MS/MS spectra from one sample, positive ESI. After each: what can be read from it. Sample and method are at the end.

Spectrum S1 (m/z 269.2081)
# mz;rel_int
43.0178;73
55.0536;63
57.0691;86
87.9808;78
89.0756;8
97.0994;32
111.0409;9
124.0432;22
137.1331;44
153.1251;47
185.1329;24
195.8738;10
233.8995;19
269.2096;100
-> Best ion formula, uncertain: C14H30NaO3+. (p = 0.57).
Structure candidates for C14H30O3 [M+Na]+, most likely first: Hydroxycitronellal diethyl acetal, CCOC(CC(C)CCCC(C)(C)O)OCC 32%; none of these 68%
Annotated peaks: 269.2096 C14H30NaO3+ (precursor); 153.1251 C8H18NaO+; 137.1331 C10H17+; 111.0409 C4H8NaO2+; 57.0691 C4H9+; 55.0536 C4H7+; 43.0178 C2H3O+

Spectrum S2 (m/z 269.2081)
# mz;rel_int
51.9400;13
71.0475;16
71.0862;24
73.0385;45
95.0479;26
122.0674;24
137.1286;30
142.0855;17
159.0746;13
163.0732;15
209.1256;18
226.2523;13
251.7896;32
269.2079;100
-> Fragments with one fitting formula: 71.0862 C5H11+. Formula: undetermined. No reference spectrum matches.

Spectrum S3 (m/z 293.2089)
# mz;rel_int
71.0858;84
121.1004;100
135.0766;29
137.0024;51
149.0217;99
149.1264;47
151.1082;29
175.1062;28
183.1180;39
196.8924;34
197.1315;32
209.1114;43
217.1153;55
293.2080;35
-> Fragments with one fitting formula: 121.1004 C9H13+, 71.0858 C5H11+. Formula: undetermined. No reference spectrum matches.

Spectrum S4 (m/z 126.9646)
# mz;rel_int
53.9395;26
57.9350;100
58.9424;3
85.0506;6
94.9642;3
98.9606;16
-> Reads as inorganic or metal-containing ion. (p = 0.80).

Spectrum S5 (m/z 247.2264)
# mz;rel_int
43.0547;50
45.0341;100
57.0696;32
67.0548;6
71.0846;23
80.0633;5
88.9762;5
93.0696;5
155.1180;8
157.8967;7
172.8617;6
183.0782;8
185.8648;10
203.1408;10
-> Formula candidates: C14H31O3+ 0.72. The first would be C14H30O3 as [M+H]+. Assuming C14H31O3+: fragment formulas: 93.0696 C7H9+, 71.0846 C5H11+, 67.0548 C5H7+, 57.0696 C4H9+, 45.0341 C2H5O+, 43.0547 C3H7+. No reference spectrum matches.

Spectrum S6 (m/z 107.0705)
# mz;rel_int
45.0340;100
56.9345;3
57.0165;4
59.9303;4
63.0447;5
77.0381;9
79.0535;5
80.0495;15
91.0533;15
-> [M+H]+ of C4H10O3, probably Diethylene glycol, OCCOCCO. (p = 0.78).
Structure candidates for C4H10O3 [M+H]+, most likely first: Diethylene glycol, OCCOCCO 78%; none of these 22%
Annotated peaks: 63.0447 C2H7O2+ (C2H4O lost); 45.0340 C2H5O+ (C2H6O2 lost)

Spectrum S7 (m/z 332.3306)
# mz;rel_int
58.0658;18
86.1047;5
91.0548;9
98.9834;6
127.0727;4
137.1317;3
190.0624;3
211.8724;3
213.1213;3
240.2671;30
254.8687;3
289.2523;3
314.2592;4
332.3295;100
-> Tentatively Benzyl-dimethyl-tetradecylammonium, CCCCCCCCCCCCCC[N+](C)(C)Cc1ccccc1 or a related isomer (C23H42N, [M]+). Likely class: Benzene and substituted derivatives. (p = 0.56).
Structure candidates for C23H42N [M]+, most likely first: Benzyl-dimethyl-tetradecylammonium, CCCCCCCCCCCCCC[N+](C)(C)Cc1ccccc1 56%; none of these 44%
Annotated peaks: 332.3295 C23H42N+ (precursor); 240.2671 C16H34N+ (C7H8 lost); 137.1317 C10H17+; 91.0548 C7H7+; 58.0658 C3H8N+

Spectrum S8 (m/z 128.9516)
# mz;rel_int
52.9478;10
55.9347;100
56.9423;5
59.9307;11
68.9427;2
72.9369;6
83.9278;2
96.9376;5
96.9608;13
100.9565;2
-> Reads as inorganic or metal-containing ion. (p = 0.80).

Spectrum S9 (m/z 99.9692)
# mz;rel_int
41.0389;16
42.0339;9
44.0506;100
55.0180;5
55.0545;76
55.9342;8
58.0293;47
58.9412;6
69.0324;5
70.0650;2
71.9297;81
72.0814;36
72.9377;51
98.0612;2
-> Formula: undetermined. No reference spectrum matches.

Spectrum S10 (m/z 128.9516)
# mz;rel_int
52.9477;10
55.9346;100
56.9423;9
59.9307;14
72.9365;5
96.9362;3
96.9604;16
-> Reads as inorganic or metal-containing ion. (p = 0.80).

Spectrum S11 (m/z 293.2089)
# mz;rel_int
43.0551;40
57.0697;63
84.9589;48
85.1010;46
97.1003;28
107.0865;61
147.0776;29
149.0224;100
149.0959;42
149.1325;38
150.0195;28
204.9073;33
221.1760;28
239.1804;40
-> Fragments with one fitting formula: 97.1003 C7H13+, 85.1010 C6H13+, 57.0697 C4H9+, 43.0551 C3H7+. Formula: undetermined. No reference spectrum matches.

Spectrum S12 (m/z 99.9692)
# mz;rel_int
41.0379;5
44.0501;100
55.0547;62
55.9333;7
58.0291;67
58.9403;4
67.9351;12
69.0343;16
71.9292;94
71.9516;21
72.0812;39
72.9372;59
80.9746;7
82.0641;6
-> Formula: undetermined. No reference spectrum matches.

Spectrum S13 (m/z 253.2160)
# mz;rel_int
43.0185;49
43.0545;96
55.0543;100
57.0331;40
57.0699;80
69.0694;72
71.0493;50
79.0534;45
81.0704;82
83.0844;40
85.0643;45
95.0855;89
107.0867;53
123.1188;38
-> Fragments with one fitting formula: 95.0855 C7H11+, 83.0844 C6H11+, 81.0704 C6H9+, 79.0534 C6H7+, 71.0493 C4H7O+, 69.0694 C5H9+, 57.0699 C4H9+, 57.0331 C3H5O+, 55.0543 C4H7+, 43.0545 C3H7+, 43.0185 C2H3O+. Formula: undetermined. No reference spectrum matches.

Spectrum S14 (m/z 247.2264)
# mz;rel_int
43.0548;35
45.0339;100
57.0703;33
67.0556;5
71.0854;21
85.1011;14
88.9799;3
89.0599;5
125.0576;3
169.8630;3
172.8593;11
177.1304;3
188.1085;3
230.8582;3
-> [M+H]+ of C14H30O3; probably 2-(2-decoxyethoxy)ethanol, CCCCCCCCCCOCCOCCO or a near isomer. (p = 0.72).
Structure candidates for C14H30O3 [M+H]+, most likely first: 2-(2-decoxyethoxy)ethanol, CCCCCCCCCCOCCOCCO 72%; none of these 28%
Annotated peaks: 85.1011 C6H13+; 71.0854 C5H11+; 57.0703 C4H9+; 45.0339 C2H5O+; 43.0548 C3H7+

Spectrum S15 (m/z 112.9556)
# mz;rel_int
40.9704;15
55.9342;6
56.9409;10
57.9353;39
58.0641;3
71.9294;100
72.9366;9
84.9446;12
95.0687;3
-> Reads as inorganic or metal-containing ion. (p = 0.80).

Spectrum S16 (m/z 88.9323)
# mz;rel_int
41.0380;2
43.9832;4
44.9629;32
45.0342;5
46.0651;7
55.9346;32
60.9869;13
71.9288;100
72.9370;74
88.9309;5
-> Reads as inorganic or metal-containing ion. (p = 0.80).

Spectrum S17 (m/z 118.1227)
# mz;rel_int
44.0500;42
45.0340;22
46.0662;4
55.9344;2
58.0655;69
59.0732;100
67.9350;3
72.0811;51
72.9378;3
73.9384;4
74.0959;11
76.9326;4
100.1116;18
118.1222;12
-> [M+H]+ of C6H15NO, probably N,N-Diethylethanolamine, CCN(CC)CCO. (p = 0.80).
Structure candidates for C6H15NO [M+H]+, most likely first: N,N-Diethylethanolamine, CCN(CC)CCO 80%; none of these 20%
Annotated peaks: 118.1222 C6H16NO+ (precursor); 100.1116 C6H14N+ (H2O lost); 74.0959 C4H12N+ (C2H4O lost); 72.0811 C4H10N+ (C2H6O lost); 58.0655 C3H8N+ (C3H8O lost); 45.0340 C2H5O+ (C4H11N lost); 44.0500 C2H6N+ (C4H10O lost)

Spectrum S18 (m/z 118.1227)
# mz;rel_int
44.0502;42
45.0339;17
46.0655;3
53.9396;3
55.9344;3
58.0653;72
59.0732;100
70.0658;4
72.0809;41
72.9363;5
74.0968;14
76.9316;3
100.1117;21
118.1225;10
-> [M+H]+ of C6H15NO, probably N,N-Diethylethanolamine, CCN(CC)CCO. Likely class: Organonitrogen compounds. (p = 0.80).
Structure candidates for C6H15NO [M+H]+, most likely first: N,N-Diethylethanolamine, CCN(CC)CCO 80%; none of these 20%
Annotated peaks: 118.1225 C6H16NO+ (precursor); 100.1117 C6H14N+ (H2O lost); 74.0968 C4H12N+ (C2H4O lost); 72.0809 C4H10N+ (C2H6O lost); 58.0653 C3H8N+ (C3H8O lost); 45.0339 C2H5O+ (C4H11N lost); 44.0502 C2H6N+ (C4H10O lost)

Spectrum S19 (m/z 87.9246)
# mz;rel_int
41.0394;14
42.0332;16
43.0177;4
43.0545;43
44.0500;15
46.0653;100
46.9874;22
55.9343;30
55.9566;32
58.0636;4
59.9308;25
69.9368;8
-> Formula: undetermined. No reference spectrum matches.

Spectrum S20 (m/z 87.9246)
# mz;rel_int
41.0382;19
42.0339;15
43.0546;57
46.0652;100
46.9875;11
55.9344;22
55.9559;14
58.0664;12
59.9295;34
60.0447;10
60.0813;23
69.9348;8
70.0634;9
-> Mass differences fit CO to 59.9295. Formula: undetermined. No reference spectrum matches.

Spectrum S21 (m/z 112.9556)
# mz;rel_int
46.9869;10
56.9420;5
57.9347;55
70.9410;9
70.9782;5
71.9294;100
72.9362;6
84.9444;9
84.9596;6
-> Reads as inorganic or metal-containing ion. (p = 0.80).

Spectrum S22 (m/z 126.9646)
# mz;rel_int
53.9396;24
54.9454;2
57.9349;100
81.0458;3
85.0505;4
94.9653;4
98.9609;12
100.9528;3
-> Reads as inorganic or metal-containing ion. (p = 0.80).

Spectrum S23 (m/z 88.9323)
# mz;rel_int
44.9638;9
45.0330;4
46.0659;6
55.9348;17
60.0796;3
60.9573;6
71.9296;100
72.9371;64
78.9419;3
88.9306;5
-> Reads as inorganic or metal-containing ion. (p = 0.80).

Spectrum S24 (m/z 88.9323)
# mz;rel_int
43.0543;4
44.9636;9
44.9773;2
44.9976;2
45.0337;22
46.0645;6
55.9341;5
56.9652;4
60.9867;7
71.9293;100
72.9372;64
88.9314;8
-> Reads as inorganic or metal-containing ion. (p = 0.80).

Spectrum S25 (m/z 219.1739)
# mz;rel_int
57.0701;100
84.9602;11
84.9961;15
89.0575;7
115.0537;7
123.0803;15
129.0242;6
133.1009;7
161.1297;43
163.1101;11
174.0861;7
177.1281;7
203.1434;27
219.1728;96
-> Ion C15H23O+, likely [M+H]+ of C15H22O; structure open. (p = 0.77).
Annotated peaks: 219.1728 C15H23O+ (precursor); 203.1434 C14H19O+ (CH4 lost); 133.1009 C10H13+ (C5H10O lost); 123.0803 C8H11O+ (C7H12 lost); 115.0537 C9H7+; 57.0701 C4H9+

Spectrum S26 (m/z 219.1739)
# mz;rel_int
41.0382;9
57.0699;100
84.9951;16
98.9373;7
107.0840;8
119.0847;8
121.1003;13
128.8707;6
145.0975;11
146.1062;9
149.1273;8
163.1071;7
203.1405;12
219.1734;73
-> Best ion formula, uncertain: C15H23O+. This spectrum alone may not be enough to confirm it. (p = 0.82).
Structure candidates for C15H22O [M+H]+, most likely first: 3,5-Di-tert-butylbenzaldehyde, CC(C)(C)c1cc(C=O)cc(C(C)(C)C)c1 30%; none of these 70%
Annotated peaks: 219.1734 C15H23O+ (precursor); 121.1003 C9H13+ (C6H10O lost); 119.0847 C9H11+; 57.0699 C4H9+; 41.0382 C3H5+

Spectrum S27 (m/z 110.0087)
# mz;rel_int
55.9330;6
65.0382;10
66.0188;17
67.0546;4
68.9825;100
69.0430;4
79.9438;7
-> Reads as inorganic or metal-containing ion. (p = 0.80).

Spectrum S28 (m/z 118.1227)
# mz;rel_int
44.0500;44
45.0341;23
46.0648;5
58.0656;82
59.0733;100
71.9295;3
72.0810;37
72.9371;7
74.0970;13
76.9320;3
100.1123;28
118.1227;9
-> [M+H]+ of C6H15NO, probably N,N-Diethylethanolamine, CCN(CC)CCO. (p = 0.80).
Structure candidates for C6H15NO [M+H]+, most likely first: N,N-Diethylethanolamine, CCN(CC)CCO 80%; none of these 20%
Annotated peaks: 118.1227 C6H16NO+ (precursor); 100.1123 C6H14N+ (H2O lost); 74.0970 C4H12N+ (C2H4O lost); 72.0810 C4H10N+ (C2H6O lost); 58.0656 C3H8N+ (C3H8O lost); 46.0648 C2H8N+ (C4H8O lost); 45.0341 C2H5O+ (C4H11N lost); 44.0500 C2H6N+ (C4H10O lost)

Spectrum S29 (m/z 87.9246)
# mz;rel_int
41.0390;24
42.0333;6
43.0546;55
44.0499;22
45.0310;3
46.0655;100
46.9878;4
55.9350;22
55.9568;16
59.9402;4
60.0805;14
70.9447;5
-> Formula: undetermined. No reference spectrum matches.

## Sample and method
Organism or sample type: Homo sapiens
Acquired on: 6545 Q-TOF LC/MS
Study design: The study tests how chromatographic conditions affect compound identification in untargeted metabolomics of human samples. HILIC and reversed-phase LC were compared while varying injection volume, sample dilution, gradient length and iterative acquisition.
Data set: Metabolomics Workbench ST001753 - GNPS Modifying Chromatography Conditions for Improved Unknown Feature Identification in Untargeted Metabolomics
Tags: GNPS
